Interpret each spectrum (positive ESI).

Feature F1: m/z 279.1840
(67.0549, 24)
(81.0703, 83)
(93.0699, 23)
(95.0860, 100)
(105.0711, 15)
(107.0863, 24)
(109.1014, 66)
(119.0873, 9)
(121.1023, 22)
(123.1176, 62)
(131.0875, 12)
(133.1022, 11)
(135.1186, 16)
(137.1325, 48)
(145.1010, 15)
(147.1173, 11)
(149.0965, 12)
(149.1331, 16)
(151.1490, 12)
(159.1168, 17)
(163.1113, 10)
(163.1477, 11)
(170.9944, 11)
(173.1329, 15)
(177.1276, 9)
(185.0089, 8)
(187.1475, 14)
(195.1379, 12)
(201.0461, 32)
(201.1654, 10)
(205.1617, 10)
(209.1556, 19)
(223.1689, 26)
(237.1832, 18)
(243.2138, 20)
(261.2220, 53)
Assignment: Low-mass fragments fit 173.1329 C13H17+, 159.1168 C12H15+, 151.1490 C11H19+, 149.1331 C11H17+, 147.1173 C11H15+, 145.1010 C11H13+, 137.1325 C10H17+, 133.1022 C10H13+, 123.1176 C9H15+, 109.1014 C8H13+, 107.0863 C8H11+, 95.0860 C7H11+, 93.0699 C7H9+, 81.0703 C6H9+, 67.0549 C5H7+. RT 5.8 min.

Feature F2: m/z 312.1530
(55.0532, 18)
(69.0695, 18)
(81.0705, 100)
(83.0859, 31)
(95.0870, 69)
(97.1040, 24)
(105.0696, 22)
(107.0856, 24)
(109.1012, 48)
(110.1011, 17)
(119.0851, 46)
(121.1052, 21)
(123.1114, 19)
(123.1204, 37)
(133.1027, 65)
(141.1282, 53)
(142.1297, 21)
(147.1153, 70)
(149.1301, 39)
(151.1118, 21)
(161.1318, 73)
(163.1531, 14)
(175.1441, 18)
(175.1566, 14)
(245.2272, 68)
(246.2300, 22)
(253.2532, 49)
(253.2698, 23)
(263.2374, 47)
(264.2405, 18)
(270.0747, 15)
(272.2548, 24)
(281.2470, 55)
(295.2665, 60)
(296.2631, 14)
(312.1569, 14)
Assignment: Low-mass fragments fit 119.0851 C9H11+, 109.1012 C8H13+, 107.0856 C8H11+, 105.0696 C8H9+, 83.0859 C6H11+, 81.0705 C6H9+, 69.0695 C5H9+. RT 6.3 min.

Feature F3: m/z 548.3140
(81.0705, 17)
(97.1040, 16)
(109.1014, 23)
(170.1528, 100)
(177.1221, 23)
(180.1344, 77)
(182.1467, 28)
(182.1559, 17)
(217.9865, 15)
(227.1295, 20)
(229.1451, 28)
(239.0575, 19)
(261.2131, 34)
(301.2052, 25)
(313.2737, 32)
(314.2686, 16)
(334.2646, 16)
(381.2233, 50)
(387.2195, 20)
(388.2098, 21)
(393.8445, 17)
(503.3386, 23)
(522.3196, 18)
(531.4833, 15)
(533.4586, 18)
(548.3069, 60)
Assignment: Low-mass fragments fit 109.1014 C8H13+, 81.0705 C6H9+. RT 5.8 min.

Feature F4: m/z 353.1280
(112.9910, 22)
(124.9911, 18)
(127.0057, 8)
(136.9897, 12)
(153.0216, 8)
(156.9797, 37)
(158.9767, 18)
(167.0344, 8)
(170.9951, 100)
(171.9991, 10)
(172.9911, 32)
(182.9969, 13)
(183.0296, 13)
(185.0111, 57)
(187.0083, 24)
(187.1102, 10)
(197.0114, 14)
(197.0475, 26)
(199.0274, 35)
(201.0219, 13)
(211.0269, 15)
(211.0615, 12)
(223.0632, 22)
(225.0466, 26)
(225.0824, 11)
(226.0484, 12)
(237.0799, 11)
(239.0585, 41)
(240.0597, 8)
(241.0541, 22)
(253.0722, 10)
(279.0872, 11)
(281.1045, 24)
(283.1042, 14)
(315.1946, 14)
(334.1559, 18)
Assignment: Likely calcium adduct ion: CaC17H24NO3Na+. RT 5.8 min.

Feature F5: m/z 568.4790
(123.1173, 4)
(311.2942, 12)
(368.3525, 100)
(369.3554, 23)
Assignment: Formula candidates: C34H66NO3S+ (90% of fragment height). RT 6.1 min.

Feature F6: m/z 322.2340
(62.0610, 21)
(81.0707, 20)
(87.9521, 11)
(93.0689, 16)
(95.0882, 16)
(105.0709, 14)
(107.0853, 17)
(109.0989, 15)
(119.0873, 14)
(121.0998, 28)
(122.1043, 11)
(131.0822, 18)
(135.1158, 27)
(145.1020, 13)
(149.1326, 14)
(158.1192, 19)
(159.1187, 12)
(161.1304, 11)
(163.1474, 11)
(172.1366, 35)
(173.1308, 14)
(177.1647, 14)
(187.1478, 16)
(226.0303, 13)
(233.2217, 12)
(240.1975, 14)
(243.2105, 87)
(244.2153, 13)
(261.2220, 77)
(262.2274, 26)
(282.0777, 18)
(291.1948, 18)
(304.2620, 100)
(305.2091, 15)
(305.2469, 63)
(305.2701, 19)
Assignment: Low-mass fragments fit 131.0822 C5H11N2O2+, 107.0853 C8H11+, 81.0707 C6H9+. RT 6.1 min.

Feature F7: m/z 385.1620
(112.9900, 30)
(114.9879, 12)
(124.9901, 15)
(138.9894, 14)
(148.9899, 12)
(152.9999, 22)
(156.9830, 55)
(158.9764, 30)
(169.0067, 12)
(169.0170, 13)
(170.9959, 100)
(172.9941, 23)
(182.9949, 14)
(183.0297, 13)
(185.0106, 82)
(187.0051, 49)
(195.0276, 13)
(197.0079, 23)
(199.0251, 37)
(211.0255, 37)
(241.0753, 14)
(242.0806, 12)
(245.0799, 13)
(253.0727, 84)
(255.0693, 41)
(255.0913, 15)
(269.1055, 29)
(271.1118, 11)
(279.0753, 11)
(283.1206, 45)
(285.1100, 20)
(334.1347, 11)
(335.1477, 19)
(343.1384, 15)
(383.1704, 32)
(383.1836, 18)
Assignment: Ion formula probably C20H26NaO6+. This scan alone may not settle the call. RT 6.0 min.

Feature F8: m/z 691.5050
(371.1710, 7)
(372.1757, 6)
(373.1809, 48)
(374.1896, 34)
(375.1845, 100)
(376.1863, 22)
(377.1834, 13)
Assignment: Formula candidates: C36H72N2O8P+ (92% of fragment height). RT 5.6 min.

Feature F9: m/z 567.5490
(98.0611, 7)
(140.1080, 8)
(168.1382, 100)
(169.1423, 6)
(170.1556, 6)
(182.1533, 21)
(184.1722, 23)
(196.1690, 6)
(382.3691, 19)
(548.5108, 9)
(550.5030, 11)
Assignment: Low-mass fragments fit 140.1080 C8H14NO+. Formula candidates: C35H71N2O3+ (40% of fragment height). RT 5.9 min.

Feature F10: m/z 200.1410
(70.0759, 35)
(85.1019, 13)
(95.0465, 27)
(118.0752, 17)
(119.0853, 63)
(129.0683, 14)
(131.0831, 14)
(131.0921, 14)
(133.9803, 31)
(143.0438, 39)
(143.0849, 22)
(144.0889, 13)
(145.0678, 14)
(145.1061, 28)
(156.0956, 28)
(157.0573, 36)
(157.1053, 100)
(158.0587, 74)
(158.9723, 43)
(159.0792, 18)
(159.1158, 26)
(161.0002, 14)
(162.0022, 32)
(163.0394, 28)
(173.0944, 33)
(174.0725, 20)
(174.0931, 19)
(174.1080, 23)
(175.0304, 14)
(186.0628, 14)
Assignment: Low-mass fragments fit 119.0853 C9H11+, 85.1019 C6H13+. RT 5.8 min.

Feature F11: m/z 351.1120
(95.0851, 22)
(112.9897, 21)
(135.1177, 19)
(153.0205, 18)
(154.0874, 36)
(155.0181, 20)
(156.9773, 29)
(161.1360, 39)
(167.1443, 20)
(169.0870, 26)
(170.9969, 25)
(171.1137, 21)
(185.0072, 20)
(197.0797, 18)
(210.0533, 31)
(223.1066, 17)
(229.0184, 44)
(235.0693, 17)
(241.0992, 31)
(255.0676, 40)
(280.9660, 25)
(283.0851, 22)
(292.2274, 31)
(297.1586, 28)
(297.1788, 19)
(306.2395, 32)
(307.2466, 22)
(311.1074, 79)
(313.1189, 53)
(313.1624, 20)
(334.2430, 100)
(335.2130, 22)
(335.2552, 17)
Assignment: Low-mass fragments fit 169.0870 C9H13O3+, 154.0874 C8H12NO2+, 135.1177 C10H15+, 95.0851 C7H11+. RT 6.2 min.

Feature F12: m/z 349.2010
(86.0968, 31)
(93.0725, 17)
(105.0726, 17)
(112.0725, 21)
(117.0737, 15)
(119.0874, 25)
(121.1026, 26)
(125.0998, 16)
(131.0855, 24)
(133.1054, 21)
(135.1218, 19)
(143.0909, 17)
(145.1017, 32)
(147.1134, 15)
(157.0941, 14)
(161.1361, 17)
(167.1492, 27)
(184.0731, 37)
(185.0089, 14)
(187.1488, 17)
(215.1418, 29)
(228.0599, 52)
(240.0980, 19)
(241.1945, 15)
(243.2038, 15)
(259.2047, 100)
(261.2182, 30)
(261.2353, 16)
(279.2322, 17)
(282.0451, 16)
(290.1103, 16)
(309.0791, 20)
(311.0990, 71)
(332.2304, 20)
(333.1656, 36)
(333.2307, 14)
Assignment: Losses from the precursor: C6H10O5 to 187.1488. Low-mass fragments fit 147.1134 C6H15N2O2+, 145.1017 C11H13+, 131.0855 C10H11+, 86.0968 C5H12N+. RT 5.8 min.

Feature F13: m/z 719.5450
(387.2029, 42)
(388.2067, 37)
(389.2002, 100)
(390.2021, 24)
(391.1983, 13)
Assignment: Unassigned. RT 6.2 min.

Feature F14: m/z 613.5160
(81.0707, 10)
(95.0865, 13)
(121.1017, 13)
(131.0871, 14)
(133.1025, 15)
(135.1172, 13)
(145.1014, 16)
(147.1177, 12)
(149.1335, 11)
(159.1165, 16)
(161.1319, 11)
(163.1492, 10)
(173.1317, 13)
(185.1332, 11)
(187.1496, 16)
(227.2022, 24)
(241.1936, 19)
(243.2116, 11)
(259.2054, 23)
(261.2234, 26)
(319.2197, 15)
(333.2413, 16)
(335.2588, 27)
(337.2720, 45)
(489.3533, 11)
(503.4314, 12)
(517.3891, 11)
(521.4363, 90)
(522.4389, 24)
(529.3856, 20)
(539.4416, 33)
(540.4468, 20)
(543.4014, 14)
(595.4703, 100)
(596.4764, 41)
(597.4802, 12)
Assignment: Low-mass fragments fit 163.1492 C12H19+, 159.1165 C12H15+, 149.1335 C11H17+, 147.1177 C11H15+, 145.1014 C11H13+, 135.1172 C10H15+, 121.1017 C9H13+, 81.0707 C6H9+. RT 6.3 min.

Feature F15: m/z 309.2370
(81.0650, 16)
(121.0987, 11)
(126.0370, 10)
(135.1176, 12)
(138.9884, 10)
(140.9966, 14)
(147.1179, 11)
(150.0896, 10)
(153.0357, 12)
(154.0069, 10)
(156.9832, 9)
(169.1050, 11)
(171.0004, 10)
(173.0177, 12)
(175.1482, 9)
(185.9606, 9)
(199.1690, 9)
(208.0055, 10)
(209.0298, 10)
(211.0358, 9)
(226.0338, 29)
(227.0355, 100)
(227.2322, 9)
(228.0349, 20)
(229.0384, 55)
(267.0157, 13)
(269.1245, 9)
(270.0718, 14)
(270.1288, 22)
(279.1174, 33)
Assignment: Low-mass fragments fit 147.1179 C11H15+, 135.1176 C10H15+. RT 5.6 min.

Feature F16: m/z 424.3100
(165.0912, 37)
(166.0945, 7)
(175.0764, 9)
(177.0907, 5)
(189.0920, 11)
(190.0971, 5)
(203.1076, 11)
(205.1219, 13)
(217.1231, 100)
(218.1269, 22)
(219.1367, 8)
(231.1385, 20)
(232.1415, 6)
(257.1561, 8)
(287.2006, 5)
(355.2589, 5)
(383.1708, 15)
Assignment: Formula candidates: C21H46NO5S+ (53% of fragment height). RT 5.7 min.

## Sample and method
Organism or sample type: Lecanicillium psalliotae
Instrument: Xevo TQ MS
Sample: medium: oats; strain: H35
Study: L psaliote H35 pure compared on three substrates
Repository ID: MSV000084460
